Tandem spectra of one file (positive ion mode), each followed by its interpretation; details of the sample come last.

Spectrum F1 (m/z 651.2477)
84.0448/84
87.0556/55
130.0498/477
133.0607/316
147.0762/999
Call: Low-mass fragments fit 147.0762 C5H11N2O3+, 130.0498 C5H8NO3+, 87.0556 C3H7N2O+. Formula candidates: C41H35N2O6+ (score 0.09, explains 76%). RT 1.8 min.

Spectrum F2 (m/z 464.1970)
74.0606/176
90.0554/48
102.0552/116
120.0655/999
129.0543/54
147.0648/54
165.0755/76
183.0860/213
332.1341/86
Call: Formula candidates: C16H34NO14+ (score 0.79, explains 73%). Under C16H34NO14+: fragments: 332.1341 C14H22NO8+, 183.0860 C6H15O6+, 165.0755 C6H13O5+, 147.0648 C6H11O4+, 129.0543 C6H9O3+. RT 1.9 min.

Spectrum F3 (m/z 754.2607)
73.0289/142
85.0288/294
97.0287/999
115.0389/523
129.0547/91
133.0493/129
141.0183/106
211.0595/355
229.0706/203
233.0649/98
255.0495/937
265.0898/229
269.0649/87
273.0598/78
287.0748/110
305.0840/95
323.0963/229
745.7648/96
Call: Tentatively COC1C(C(=O)O)OC(OC2C(OC3COC(OC4COC(O)C(O)C4O)C(O)C3O)OCC(OC3OCC(O)C(O)C3O)C2O)C(O)C1O or a related isomer (C27H44O23, [M+NH4]+). Class: Organooxygen compounds. (p = 0.52). RT 1.9 min.
Fragment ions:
- 323.0963: C12H19O10+
- 287.0748: C12H15O8+
- 273.0598: C11H13O8+
- 269.0649: C12H13O7+
- 255.0495: C11H11O7+
- 233.0649: C9H13O7+
- 229.0706: C10H13O6+
- 211.0595: C10H11O5+
- 141.0183: C6H5O4+
- 133.0493: C5H9O4+
- 129.0547: C6H9O3+
- 115.0389: C5H7O3+
- 97.0287: C5H5O2+
- 85.0288: C4H5O2+
- 73.0289: C3H5O2+
Candidates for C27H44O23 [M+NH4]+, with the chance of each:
- COC1C(C(=O)O)OC(OC2C(OC3COC(OC4COC(O)C(O)C4O)C(O)C3O)OCC(OC3OCC(O)C(O)C3O)C2O)C(O)C1O (0.17)
- COC1C(C(=O)O)OC(O)C(OC2OCC(OC3OCC(OC4OCC(OC5OCC(O)C(O)C5O)C(O)C4O)C(O)C3O)C(O)C2O)C1O (0.03)
- COC1C(C(=O)O)OC(OC2C(OC3COC(OC4COC(OC5COC(O)C(O)C5O)C(O)C4O)C(O)C3O)OCC(O)C2O)C(O)C1O (0.03)
- other (0.77)

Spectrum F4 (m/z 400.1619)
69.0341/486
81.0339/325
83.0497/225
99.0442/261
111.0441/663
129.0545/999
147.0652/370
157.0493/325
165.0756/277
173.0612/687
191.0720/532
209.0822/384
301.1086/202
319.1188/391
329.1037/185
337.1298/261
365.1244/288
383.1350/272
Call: Mass differences fit NH3 to 383.1350, H2O + NH3 to 365.1244. Low-mass fragments fit 165.0756 C6H13O5+, 157.0493 C7H9O4+, 147.0652 C6H11O4+, 129.0545 C6H9O3+, 111.0441 C6H7O2+, 99.0442 C5H7O2+. RT 1.9 min.

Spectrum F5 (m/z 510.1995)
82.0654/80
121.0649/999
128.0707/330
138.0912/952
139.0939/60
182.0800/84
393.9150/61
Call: Low-mass fragments fit 138.0912 C8H12NO+, 128.0707 C6H10NO2+, 121.0649 C8H9O+, 82.0654 C5H8N+. RT 1.9 min.

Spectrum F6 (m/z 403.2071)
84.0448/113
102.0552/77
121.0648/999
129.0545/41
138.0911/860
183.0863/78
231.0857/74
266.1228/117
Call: Formula candidates: C18H31N2O8+ (score 0.80, explains 92%). Under C18H31N2O8+: fragments: 266.1228 C10H20NO7+, 231.0857 C10H15O6+, 183.0863 C6H15O6+, 138.0911 C8H12NO+, 129.0545 C6H9O3+, 121.0648 C8H9O+, 102.0552 C4H8NO2+, 84.0448 C4H6NO+. RT 1.9 min.

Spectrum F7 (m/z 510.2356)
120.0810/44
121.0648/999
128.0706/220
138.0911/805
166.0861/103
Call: Tentative composition C22H38NO12+. The selected precursor is its M+2 isotope peak. (p = 0.51). RT 2.0 min.

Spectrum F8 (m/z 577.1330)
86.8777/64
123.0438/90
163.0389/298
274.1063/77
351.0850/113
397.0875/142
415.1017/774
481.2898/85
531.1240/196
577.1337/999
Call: Tentative composition C30H25O12+. (p = 0.71). RT 2.1 min.
Fragment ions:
- 577.1337: C30H25O12+ precursor
- 415.1017: C21H19O9+
- 351.0850: C20H15O6+
- 163.0389: C9H7O3+
- 123.0438: C7H7O2+

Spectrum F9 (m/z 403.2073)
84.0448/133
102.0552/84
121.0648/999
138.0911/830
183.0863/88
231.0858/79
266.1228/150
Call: Formula candidates: C18H31N2O8+ (score 0.75, explains 86%). Under C18H31N2O8+: fragments: 266.1228 C10H20NO7+, 231.0858 C10H15O6+, 183.0863 C6H15O6+, 138.0911 C8H12NO+, 121.0648 C8H9O+, 102.0552 C4H8NO2+, 84.0448 C4H6NO+. RT 2.3 min.

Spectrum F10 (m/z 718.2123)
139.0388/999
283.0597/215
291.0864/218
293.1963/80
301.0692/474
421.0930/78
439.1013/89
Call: Low-mass fragments fit 139.0388 C7H7O3+. Formula candidates: C29H40N3O16S+ (score 0.15, explains 100%). RT 3.6 min.

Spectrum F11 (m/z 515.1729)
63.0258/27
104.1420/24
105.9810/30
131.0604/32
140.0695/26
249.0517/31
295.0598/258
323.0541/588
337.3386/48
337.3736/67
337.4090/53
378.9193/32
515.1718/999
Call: Ion formula C21H32NaO13+; adduct and structure open. This ion alone may not settle the call. RT 3.7 min.

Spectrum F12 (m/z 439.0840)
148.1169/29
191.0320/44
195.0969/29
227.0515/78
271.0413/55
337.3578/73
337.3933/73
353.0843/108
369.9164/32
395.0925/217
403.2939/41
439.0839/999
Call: C17H20NaO12+; most likely C17H20O12 as [M+Na]+. No structure assigned. RT 3.7 min.

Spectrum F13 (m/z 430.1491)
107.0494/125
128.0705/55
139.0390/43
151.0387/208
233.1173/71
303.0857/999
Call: Low-mass fragments fit 128.0705 C6H10NO2+, 107.0494 C7H7O+. RT 3.8 min.

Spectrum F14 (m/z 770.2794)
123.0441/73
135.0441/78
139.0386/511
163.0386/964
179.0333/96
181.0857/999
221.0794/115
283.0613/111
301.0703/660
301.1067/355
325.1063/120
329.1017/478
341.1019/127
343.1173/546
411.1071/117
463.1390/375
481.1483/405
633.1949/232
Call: Low-mass fragments fit 139.0386 C7H7O3+, 123.0441 C7H7O2+. RT 4.2 min.

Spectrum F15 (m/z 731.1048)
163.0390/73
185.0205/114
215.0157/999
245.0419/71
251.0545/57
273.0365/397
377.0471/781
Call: Formula candidates: C30H28NaO20+ (score 0.26, explains 76%). RT 4.5 min.

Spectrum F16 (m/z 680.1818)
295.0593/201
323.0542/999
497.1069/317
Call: Formula candidates: C30H34NO17+ (score 0.74, explains 76%). Under C30H34NO17+: fragments: 497.1069 C25H21O11+, 323.0542 C18H11O6+, 295.0593 C17H11O5+. RT 4.6 min.

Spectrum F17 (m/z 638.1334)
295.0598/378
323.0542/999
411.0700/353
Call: Formula candidates: C27H28NO17+ (score 0.34, explains 81%). RT 4.8 min.

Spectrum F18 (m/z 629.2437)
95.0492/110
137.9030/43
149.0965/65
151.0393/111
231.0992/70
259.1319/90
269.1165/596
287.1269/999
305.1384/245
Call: Tentative composition C29H41O15+. (p = 0.71). RT 4.8 min.
Fragment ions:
- 305.1384: C17H21O5+
- 287.1269: C17H19O4+
- 269.1165: C17H17O3+
- 259.1319: C16H19O3+
- 151.0393: C8H7O3+
- 149.0965: C10H13O+
- 95.0492: C6H7O+

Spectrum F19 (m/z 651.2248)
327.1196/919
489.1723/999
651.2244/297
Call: Tentative composition C29H40NaO15+. (p = 0.90). RT 4.8 min.
Fragment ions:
- 651.2244: C29H40NaO15+ precursor
- 489.1723: C23H30NaO10+
- 327.1196: C17H20NaO5+

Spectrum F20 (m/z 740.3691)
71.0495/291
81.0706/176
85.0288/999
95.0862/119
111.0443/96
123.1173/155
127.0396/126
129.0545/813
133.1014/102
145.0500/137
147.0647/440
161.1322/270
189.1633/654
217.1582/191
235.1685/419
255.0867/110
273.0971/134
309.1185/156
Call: Tentative composition C33H58NO17+. (p = 0.51). RT 4.8 min.
Fragment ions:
- 309.1185: C12H21O9+
- 273.0971: C12H17O7+
- 255.0867: C12H15O6+
- 235.1685: C15H23O2+
- 217.1582: C15H21O+
- 189.1633: C14H21+
- 161.1322: C12H17+
- 147.0647: C6H11O4+
- 145.0500: C6H9O4+
- 133.1014: C10H13+
- 129.0545: C6H9O3+
- 127.0396: C6H7O3+
- 123.1173: C9H15+
- 111.0443: C6H7O2+
- 95.0862: C7H11+
- 85.0288: C4H5O2+
- 81.0706: C6H9+
- 71.0495: C4H7O+

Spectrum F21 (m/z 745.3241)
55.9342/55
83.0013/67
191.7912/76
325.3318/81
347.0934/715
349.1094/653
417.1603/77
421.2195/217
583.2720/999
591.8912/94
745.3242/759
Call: Tentative composition C33H54NaO17+. (p = 0.54). RT 4.9 min.
Fragment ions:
- 745.3242: C33H54NaO17+ precursor
- 583.2720: C27H44NaO12+
- 421.2195: C21H34NaO7+
- 417.1603: C15H29O13+
- 349.1094: C12H22NaO10+
- 347.0934: C12H20NaO10+

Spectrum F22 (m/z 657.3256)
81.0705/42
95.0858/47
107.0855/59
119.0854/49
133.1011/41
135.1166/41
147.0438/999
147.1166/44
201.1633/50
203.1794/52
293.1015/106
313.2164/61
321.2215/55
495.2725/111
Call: Mass differences fit C6H10O5 to 495.2725. Formula candidates: C36H49O11+ (score 0.76, explains 96%). The first would be C36H48O11 as [M+H]+. Under C36H49O11+: fragment formulas: 495.2725 C30H39O6+, 321.2215 C23H29O+, 313.2164 C21H29O2+, 293.1015 C15H17O6+, 203.1794 C15H23+, 201.1633 C15H21+, 147.1166 C11H15+, 147.0438 C9H7O2+, 135.1166 C10H15+, 133.1011 C10H13+, 119.0854 C9H11+, 107.0855 C8H11+, 95.0858 C7H11+, 81.0705 C6H9+. RT 4.9 min.

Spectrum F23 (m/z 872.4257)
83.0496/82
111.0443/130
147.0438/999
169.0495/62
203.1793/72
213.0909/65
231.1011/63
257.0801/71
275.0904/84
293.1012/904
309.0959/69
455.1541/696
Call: C42H66NO18+; most likely C42H62O18 as [M+NH4]+. No structure assigned. (p = 0.87). RT 4.9 min.
Fragment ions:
- 455.1541: C21H27O11+
- 309.0959: C15H17O7+
- 293.1012: C15H17O6+
- 275.0904: C15H15O5+
- 257.0801: C15H13O4+
- 231.1011: C14H15O3+
- 213.0909: C14H13O2+
- 203.1793: C15H23+
- 169.0495: C8H9O4+
- 147.0438: C9H7O2+
- 111.0443: C6H7O2+
- 83.0496: C5H7O+

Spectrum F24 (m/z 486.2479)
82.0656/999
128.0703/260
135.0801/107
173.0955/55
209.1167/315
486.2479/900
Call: Low-mass fragments fit 173.0955 C12H13O+, 135.0801 C9H11O+, 128.0703 C6H10NO2+. RT 5.2 min.

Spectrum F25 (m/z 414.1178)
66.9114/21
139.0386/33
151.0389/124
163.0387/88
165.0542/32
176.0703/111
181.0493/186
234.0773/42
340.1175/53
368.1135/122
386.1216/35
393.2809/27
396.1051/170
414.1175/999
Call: Tentative composition C21H20NO8+. (p = 0.89). RT 5.2 min.
Fragment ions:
- 414.1175: C21H20NO8+ precursor
- 368.1135: C20H18NO6+
- 340.1175: C19H18NO5+
- 181.0493: C9H9O4+
- 176.0703: C10H10NO2+
- 165.0542: C9H9O3+
- 163.0387: C9H7O3+
- 151.0389: C8H7O3+
- 139.0386: C7H7O3+

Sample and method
Species: Rhaphiolepis umbellata
MS platform: Orbitrap Fusion
Run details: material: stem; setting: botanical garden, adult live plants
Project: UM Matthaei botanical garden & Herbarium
Tags: Plant peptides
Accession: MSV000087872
